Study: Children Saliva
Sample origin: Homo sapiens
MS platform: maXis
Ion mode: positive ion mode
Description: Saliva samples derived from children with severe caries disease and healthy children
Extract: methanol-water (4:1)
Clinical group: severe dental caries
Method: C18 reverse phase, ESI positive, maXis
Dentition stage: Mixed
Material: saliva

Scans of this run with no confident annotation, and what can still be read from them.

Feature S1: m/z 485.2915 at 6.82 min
strong (>30%): 133.1010 [C10H13+] 179.1067 [C11H15O2+] 189.1084
medium (5-30%): 134.1022 149.0949 [C10H13O+] 165.0918 [C10H13O2+] 211.0248 [C9H7O6+] 380.2133 [C28H28O+•] 442.1598 485.2931 [C29H41O6+ (precursor)]
Annotation: [M+H]+ of C29H40O6, probably CCCc1ccc(C2OC(C(O)CO)C3OC(c4ccc(CCC)cc4)OC(CCC)C3O2)cc1.
Possible structures for C29H40O6 [M+H]+ (probability): 0.85 CCCc1ccc(C2OC(C(O)CO)C3OC(c4ccc(CCC)cc4)OC(CCC)C3O2)cc1 | 0.15 other

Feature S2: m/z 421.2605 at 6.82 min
strong (>30%): 145.0296 175.0413 193.0526 [C13H7NO+•] 217.0534 361.2380 [C23H29N4+]
medium (5-30%): 235.0605 [C13H7N4O+] 305.1649 [C20H21N2O+] 309.1261 362.2365 [C24H30N2O+•] 403.2515 [C25H31N4O+]
Annotation: Ion formula probably C25H33N4O2+.

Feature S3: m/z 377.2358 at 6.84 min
strong (>30%): 119.0164 [C4H7O2S+] 120.9963 [C3H5O3S+] 139.0055 [C3H7O4S+] 191.0340
medium (5-30%): 85.1009 [C6H13+] 102.9833 120.0203 209.0463 [C7H13O5S+] 307.1924 [C15H31O4S+] 375.3059
Annotation: Likely formula C19H36O5S ([M+H]+, ion C19H37O5S+).

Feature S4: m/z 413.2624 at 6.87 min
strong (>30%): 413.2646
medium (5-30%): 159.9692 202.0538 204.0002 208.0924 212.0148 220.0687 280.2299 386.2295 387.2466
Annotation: Not annotated.

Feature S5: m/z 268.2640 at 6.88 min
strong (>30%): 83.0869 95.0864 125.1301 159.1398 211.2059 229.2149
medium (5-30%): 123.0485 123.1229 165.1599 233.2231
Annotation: By mass alone: 95.0864 C7H11+.

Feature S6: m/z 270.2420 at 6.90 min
strong (>30%): 211.2057 [C14H27O+] 229.2153 [C14H29O2+]
medium (5-30%): 123.1193 230.2188 247.2271 270.2413 [C16H32NO2+ (precursor)]
weak (<5%): 109.1008 [C8H13+] 159.1393 212.2098 219.2094
Annotation: The ion is C16H32NO2+. A better scan would help confirm this.

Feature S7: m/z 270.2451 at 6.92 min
strong (>30%): 211.2048 [C14H27O+] 229.2167 [C14H29O2+]
medium (5-30%): 85.1013 [C6H13+] 97.0986 149.1313 193.1973 219.2099 230.2200 237.2174 270.2464
Annotation: The ion is C16H32NO2+. A better scan would help confirm this.

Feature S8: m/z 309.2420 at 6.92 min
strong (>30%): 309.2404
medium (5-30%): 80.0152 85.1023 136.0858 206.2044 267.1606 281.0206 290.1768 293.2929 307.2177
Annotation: Ion formula probably C17H34NaO3+. This ion alone may not settle the call.

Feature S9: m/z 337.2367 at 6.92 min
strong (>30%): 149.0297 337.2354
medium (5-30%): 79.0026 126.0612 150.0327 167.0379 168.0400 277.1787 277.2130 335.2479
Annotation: Ion formula probably C18H34NaO4+. A better scan would help confirm this.

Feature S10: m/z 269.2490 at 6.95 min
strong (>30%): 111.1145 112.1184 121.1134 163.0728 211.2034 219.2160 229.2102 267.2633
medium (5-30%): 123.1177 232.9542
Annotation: The ion is C17H33O2+. A better scan would help confirm this. Some main peaks are unassigned, so the spectrum may be mixed.

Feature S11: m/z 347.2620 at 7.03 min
strong (>30%): 105.0001 [C3H5O2S+] 291.1981 [C15H31O3S+]
medium (5-30%): 97.1020 [C7H13+] 123.0117 [C3H7O3S+] 274.1907 292.2006 293.1969
weak (<5%): 106.9987 125.0129 151.0918
Annotation: Likely formula C19H38O3S ([M+H]+, ion C19H39O3S+).

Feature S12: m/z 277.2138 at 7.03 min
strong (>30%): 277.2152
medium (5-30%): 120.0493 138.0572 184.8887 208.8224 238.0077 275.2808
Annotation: The ion is C16H30NaO2+. This ion alone may not settle the call.

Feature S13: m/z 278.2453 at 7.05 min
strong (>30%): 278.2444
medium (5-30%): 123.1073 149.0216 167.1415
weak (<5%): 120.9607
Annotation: Ion formula probably C16H33NNaO+. This ion alone may not settle the call.

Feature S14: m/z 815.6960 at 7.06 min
strong (>30%): 184.0738 [C5H15NO4P+]
medium (5-30%): 185.0795 813.6895 815.7023 [C47H96N2O6P+ (precursor)]
weak (<5%): 125.0013 270.1942 448.2549 457.2567 522.0844 645.9304
Annotation: Ion formula probably C47H96N2O6P+.

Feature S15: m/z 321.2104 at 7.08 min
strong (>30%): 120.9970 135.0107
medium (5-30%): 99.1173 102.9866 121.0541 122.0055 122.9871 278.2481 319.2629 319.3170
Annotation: The ion is C16H33O4S+. A better scan would help confirm this. Some main peaks are unassigned, so the spectrum may be mixed.

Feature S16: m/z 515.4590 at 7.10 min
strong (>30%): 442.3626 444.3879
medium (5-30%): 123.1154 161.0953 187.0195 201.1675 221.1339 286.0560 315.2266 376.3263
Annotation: No annotation.

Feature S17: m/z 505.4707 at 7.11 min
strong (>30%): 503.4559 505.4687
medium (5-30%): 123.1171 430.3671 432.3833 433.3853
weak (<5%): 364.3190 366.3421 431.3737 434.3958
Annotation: By mass alone: 123.1171 C9H15+. Formula candidates: C32H61N2O2+ 0.10.

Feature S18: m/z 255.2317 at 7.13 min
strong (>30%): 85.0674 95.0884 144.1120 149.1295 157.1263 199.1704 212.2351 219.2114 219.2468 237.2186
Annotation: Likely formula C16H30O2 ([M+H]+, ion C16H31O2+). Some main peaks are unassigned, so the spectrum may be mixed.

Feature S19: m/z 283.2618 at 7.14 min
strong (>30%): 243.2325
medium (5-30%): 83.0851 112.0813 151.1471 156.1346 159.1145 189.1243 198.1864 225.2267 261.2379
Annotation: The ion is C18H35O2+. A better scan would help confirm this.

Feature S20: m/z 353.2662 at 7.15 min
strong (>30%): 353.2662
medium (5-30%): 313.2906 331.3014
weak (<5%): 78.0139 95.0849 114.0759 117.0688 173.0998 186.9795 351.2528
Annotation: The ion is C19H38NaO4+. This ion alone may not settle the call.

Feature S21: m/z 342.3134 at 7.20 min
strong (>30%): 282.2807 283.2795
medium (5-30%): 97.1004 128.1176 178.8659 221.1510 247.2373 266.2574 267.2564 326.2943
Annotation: By mass alone: 128.1176 C6H14N3+, 97.1004 C7H13+.

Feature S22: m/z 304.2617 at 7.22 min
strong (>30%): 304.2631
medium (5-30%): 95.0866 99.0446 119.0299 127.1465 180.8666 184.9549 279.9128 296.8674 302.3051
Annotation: The ion is C18H35NNaO+. This ion alone may not settle the call.

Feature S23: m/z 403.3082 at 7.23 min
strong (>30%): 171.1385 [C10H19O2+]
medium (5-30%): 117.0910 [C6H13O2+] 184.0793 218.0609 226.1135 264.2783 325.2883 340.2223 361.2742 401.4065
Annotation: [M+H]+ of C22H42O6; a weak lead is Triethylene glycol bis(2-ethylhexanoate), CCCCC(CC)C(=O)OCCOCCOCCOC(=O)C(CC)CCCC or something close to it. A better scan would help confirm this.
Possible structures for C22H42O6 [M+H]+ (probability): 0.11 Triethylene glycol bis(2-ethylhexanoate), CCCCC(CC)C(=O)OCCOCCOCCOC(=O)C(CC)CCCC | 0.03 2-[2-[2-(2-ethylhexanoyloxy)ethoxy]ethoxy]ethyl octanoate, CCCCCCCC(=O)OCCOCCOCCOC(=O)C(CC)CCCC | 0.86 other

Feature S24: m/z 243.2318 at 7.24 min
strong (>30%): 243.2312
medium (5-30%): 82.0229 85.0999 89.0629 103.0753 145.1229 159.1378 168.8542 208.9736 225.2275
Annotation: Likely formula C15H30O2 ([M+H]+, ion C15H31O2+).

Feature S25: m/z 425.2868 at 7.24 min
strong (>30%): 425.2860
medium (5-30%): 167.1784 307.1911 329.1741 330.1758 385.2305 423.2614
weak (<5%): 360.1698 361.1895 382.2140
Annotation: Ion formula probably C22H42NaO6+. This ion alone may not settle the call.

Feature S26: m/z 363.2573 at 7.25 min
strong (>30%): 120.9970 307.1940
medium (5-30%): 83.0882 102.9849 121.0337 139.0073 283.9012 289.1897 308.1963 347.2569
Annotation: Ion formula probably C19H39O4S+. Some main peaks are unassigned, so the spectrum may be mixed.

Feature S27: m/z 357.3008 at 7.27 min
strong (>30%): 265.2518 [C18H33O+] 339.2888 [C21H39O3+]
medium (5-30%): 109.1006 [C8H13+] 135.1154 136.1167 247.2429 [C18H31+] 266.2535 283.2645 [C18H35O2+] 355.2835 357.2958 [C21H41O4+ (precursor)]
Annotation: Likely formula C21H40O4 ([M+H]+, ion C21H41O4+).

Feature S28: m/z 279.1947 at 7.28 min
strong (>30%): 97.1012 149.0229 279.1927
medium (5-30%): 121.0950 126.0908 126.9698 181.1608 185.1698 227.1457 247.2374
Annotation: By mass alone: 97.1012 C7H13+.

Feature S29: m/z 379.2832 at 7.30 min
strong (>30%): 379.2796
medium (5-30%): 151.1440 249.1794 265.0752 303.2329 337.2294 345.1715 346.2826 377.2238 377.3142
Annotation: The ion is C21H40NaO4+. This ion alone may not settle the call.

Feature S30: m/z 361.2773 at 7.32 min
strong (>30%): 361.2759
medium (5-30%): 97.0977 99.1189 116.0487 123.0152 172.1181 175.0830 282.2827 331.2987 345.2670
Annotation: Unknown.

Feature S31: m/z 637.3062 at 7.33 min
strong (>30%): 637.3060 [C33H51O8P2+ (precursor)]
medium (5-30%): 337.0226 [C11H15O8P2+] 393.0868 [C15H23O8P2+] 525.1804 [C25H35O8P2+] 581.2429 [C29H43O8P2+] 582.2433
weak (<5%): 260.9890 469.1148 [C21H27O8P2+] 526.1808 583.2528
Annotation: Ion formula probably C33H51O8P2+.
Possible structures for C33H50O8P2 [M+H]+ (probability): 0.47 CC(C)(C)c1ccc(OP2(=O)OCC3(CO2)COP(=O)(Oc2ccc(C(C)(C)C)cc2C(C)(C)C)OC3)c(C(C)(C)C)c1 | 0.53 other

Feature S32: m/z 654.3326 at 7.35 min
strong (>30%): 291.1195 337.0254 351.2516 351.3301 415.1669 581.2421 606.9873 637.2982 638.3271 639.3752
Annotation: Ion formula probably C33H54NO8P2+. The call may need more than this one scan.

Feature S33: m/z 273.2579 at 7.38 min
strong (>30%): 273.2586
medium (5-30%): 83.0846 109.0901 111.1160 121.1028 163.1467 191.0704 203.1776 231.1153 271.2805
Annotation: The ion is C20H33+. A better scan would help confirm this.

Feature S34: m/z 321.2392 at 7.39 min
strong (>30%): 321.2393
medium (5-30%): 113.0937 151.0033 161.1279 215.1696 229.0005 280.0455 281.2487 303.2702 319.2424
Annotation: Ion formula probably C18H34NaO3+. This ion alone may not settle the call.
